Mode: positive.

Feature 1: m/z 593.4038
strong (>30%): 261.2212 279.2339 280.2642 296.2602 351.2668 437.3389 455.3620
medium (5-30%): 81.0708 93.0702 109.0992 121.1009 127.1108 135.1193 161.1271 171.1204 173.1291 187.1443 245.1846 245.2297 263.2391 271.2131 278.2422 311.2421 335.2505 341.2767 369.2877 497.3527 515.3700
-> Best ion formula, uncertain: C34H57O8+. This ion alone may not settle the call. Much of the strong signal is not assigned to this ion. Elutes at 6.6 min.

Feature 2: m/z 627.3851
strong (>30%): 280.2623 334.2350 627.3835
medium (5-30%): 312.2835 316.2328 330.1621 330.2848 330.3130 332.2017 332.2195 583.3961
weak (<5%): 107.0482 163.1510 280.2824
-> Best ion formula, uncertain: C35H56NaO8+. This ion alone may not settle the call. Elutes at 6.7 min.
Peaks: m/z 627.3835 C35H56NaO8+ precursor; m/z 583.3961 C34H56NaO6+ loss of CO2

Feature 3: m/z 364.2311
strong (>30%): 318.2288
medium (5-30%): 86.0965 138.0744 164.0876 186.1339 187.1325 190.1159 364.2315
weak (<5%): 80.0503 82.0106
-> Tentative formulas, best first: C17H34NO7+, score 0.74. Top candidate: [M+H]+ of C17H33NO7. Under C17H34NO7+: main product ions: 318.2288 C16H32NO5+, 187.1325 C10H19O3+, 138.0744 C4H12NO4+, 86.0965 C5H12N+, 80.0503 C5H6N+. Elutes at 7.0 min.

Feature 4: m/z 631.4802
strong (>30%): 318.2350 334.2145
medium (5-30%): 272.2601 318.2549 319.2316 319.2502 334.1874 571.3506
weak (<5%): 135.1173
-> Tentative formulas, best first: C34H68N2O6P+, score 0.14. Elutes at 7.3 min.

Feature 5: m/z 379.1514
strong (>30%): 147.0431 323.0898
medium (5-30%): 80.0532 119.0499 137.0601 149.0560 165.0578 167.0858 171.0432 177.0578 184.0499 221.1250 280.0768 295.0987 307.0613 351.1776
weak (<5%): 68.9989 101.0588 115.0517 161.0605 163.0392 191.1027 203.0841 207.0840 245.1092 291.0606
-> C23H23O5+; most likely C23H22O5 as [M+H]+. No structure assigned. Elutes at 7.0 min.
Peaks: m/z 323.0898 C19H15O5+ loss of C4H8; m/z 307.0613 C18H11O5+ loss of C5H12; m/z 295.0987 C18H15O4+ loss of C5H8O; m/z 171.0432 C11H7O2+; m/z 167.0858 C13H11+; m/z 147.0431 C9H7O2+; m/z 137.0601 C8H9O2+; m/z 119.0499 C8H7O+

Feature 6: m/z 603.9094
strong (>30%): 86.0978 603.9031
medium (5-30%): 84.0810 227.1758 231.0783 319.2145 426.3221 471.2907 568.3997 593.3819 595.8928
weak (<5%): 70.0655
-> Low-mass fragments fit 86.0978 C5H12N+, 84.0810 C5H10N+, 70.0655 C4H8N+. Often a marker: 86.0978 (leucine or isoleucine immonium), 84.0810 (lysine or pipecolate immonium); isomers are possible. Elutes at 7.0 min.

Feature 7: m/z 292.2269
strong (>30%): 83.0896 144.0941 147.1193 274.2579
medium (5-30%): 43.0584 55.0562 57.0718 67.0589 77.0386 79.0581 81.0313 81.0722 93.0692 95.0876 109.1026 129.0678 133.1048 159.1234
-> Best ion formula, uncertain: C18H30NO2+. Much of the strong signal is not assigned to this ion. Elutes at 7.6 min.

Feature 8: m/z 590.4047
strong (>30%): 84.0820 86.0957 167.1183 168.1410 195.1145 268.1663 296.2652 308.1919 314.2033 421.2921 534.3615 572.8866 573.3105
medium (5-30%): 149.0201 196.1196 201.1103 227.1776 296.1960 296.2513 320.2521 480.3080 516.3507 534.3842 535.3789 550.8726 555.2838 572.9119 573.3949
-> Low-mass fragments fit 86.0957 C5H12N+, 84.0820 C5H10N+. Often a marker: 86.0957 (leucine or isoleucine immonium), 84.0820 (lysine or pipecolate immonium); isomers are possible. Elutes at 7.2 min.

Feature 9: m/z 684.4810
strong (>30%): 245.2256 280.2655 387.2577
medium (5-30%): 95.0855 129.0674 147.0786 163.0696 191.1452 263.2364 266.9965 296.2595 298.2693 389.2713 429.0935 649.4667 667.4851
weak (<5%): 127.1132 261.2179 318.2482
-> Best ion formula, uncertain: C34H71NO10P+. Elutes at 7.0 min.
Peaks: m/z 296.2595 C18H34NO2+; m/z 280.2655 C18H34NO+; m/z 263.2364 C18H31O+; m/z 245.2256 C18H29+; m/z 127.1132 C8H15O+; m/z 95.0855 C7H11+

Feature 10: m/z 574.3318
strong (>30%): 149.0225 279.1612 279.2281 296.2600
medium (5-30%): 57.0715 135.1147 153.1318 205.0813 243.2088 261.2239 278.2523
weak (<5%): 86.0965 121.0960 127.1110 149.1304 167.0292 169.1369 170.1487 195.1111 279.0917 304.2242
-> Best ion formula, uncertain: C32H48NO8+. This ion alone may not settle the call. Elutes at 7.0 min.
Peaks: m/z 296.2600 C18H34NO2+; m/z 261.2239 C18H29O+; m/z 243.2088 C18H27+; m/z 149.0225 C8H5O3+; m/z 127.1110 C8H15O+; m/z 57.0715 C4H9+

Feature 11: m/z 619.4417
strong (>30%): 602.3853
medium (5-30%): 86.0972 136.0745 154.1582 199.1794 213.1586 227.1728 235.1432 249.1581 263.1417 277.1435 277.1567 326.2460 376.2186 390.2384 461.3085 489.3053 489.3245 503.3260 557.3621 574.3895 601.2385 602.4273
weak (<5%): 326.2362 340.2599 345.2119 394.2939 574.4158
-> Low-mass fragments fit 154.1582 C10H20N+, 86.0972 C5H12N+. Elutes at 6.4 min.

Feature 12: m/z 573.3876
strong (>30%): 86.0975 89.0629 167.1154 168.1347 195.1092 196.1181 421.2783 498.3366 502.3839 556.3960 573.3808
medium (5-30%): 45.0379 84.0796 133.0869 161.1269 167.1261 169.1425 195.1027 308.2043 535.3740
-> Low-mass fragments fit 86.0975 C5H12N+, 84.0796 C5H10N+. Often a marker: 86.0975 (leucine or isoleucine immonium), 84.0796 (lysine or pipecolate immonium); isomers are possible. Elutes at 7.2 min.

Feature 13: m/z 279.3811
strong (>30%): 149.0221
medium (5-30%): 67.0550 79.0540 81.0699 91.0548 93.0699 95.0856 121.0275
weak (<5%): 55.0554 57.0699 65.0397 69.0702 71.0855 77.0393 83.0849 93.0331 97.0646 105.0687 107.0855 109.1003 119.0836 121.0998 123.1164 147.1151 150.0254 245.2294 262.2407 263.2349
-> Low-mass fragments fit 67.0550 C5H7+. Elutes at 7.1 min.

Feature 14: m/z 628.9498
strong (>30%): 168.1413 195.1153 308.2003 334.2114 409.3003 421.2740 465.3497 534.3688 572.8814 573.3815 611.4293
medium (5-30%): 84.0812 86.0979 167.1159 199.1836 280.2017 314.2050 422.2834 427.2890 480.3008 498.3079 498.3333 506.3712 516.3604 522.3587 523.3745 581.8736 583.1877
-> Low-mass fragments fit 86.0979 C5H12N+, 84.0812 C5H10N+. Often a marker: 86.0979 (leucine or isoleucine immonium), 84.0812 (lysine or pipecolate immonium); isomers are possible. Elutes at 7.2 min.

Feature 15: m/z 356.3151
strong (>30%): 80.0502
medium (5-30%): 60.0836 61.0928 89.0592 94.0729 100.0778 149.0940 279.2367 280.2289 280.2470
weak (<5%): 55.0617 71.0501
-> Tentative formulas, best first: C21H42NO3+, score 0.33. Low-mass fragments fit 89.0592 C4H9O2+, 80.0502 C5H6N+. Often a marker: 89.0592 (polyethylene glycol unit); isomers are possible. Elutes at 6.8 min.

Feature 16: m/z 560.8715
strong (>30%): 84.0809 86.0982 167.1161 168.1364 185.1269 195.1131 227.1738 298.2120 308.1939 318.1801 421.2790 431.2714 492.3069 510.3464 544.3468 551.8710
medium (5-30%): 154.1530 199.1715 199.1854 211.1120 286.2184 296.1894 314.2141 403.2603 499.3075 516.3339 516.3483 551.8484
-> Low-mass fragments fit 86.0982 C5H12N+, 84.0809 C5H10N+. Often a marker: 86.0982 (leucine or isoleucine immonium), 84.0809 (lysine or pipecolate immonium); isomers are possible. Elutes at 6.6 min.

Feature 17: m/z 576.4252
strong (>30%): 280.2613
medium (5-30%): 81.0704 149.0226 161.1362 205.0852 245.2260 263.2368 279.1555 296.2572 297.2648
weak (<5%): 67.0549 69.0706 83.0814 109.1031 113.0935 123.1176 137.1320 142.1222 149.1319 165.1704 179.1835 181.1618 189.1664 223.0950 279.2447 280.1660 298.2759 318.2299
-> Tentative formulas, best first: C34H58NO6+, score 0.62. Under C34H58NO6+: fragment formulas: 296.2572 C18H34NO2+, 280.2613 C18H34NO+, 263.2368 C18H31O+, 245.2260 C18H29+, 205.0852 C12H13O3+, 149.1319 C11H17+, 149.0226 C8H5O3+, 81.0704 C6H9+. Elutes at 7.0 min.

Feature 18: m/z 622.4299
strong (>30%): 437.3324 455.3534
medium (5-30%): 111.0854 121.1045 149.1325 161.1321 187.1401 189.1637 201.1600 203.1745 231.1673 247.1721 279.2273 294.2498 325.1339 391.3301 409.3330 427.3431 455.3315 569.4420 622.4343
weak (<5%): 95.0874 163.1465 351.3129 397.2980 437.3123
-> Best ion formula, uncertain: C35H60NO8+. Elutes at 6.7 min.
Possible structures for C35H56O8 [M+NH4]+ (probability): Cauloside A, CC1(C)CCC2(C(=O)O)CCC3(C)C(=CCC4C5(C)CCC(OC6OCC(O)C(O)C6O)C(C)(CO)C5CCC43C)C2C1 (14%); CC1CCC2(C(=O)O)CCC3(C)C(=CCC4C5(C)CCC(O)C(C)(COC6OCC(O)C(O)C6O)C5CCC43C)C2C1C (3%); none of these (83%)
Peaks: m/z 622.4343 C35H60NO8+ precursor; m/z 455.3534 C30H47O3+; m/z 437.3123 C22H45O8+; m/z 427.3431 C25H47O5+; m/z 409.3330 C25H45O4+; m/z 189.1637 C14H21+; m/z 161.1321 C12H17+; m/z 149.1325 C11H17+

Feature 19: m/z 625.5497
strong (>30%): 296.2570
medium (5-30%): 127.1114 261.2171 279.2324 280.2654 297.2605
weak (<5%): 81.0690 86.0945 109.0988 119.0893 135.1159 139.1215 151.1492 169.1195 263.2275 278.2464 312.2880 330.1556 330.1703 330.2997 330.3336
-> Tentative formulas, best first: C37H73N2O5+, score 0.33. Elutes at 7.0 min.

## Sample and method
Source given for the study: unidentified soil organisms
MS platform: TripleTOF 5600
Method: positive mode, TripleTOF 5600
Material: soil
Study: Nitrogen deposition soil samples
